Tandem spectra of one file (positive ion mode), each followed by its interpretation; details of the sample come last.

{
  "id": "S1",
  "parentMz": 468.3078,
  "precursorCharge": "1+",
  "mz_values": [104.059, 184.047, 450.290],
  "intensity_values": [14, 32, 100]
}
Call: Composition C22H47NO7P+; not identified further. A better scan would help confirm this. RT 6.2 min.

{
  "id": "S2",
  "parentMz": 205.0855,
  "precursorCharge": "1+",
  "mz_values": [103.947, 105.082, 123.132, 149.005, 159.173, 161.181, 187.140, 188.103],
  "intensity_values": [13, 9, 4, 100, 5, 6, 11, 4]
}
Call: Best ion formula, uncertain: C12H13O3+. A better scan would help confirm this. Much of the strong signal is not assigned to this ion. RT 6.1 min.

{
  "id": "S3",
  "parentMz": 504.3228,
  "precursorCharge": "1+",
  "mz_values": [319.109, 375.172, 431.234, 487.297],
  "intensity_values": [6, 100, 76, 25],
  "label": ["C17H20O4P+ (C12H27N lost)", "C21H28O4P+ (C8H19N lost)", "C25H36O4P+ (C4H11N lost)", "C29H44O4P+ (NH3 lost)"]
}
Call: Best ion formula, uncertain: C29H47NO4P+. RT 6.2 min.
Ranked candidates for C29H43O4P [M+NH4]+: CC(C)(C)c1cc2c(c(C(C)(C)C)c1)OP(=O)(O)Oc1c(cc(C(C)(C)C)cc1C(C)(C)C)C2, p=0.47 | not listed, p=0.53

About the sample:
Organism: Homo sapiens
Instrument: LTQ Velos ETD
This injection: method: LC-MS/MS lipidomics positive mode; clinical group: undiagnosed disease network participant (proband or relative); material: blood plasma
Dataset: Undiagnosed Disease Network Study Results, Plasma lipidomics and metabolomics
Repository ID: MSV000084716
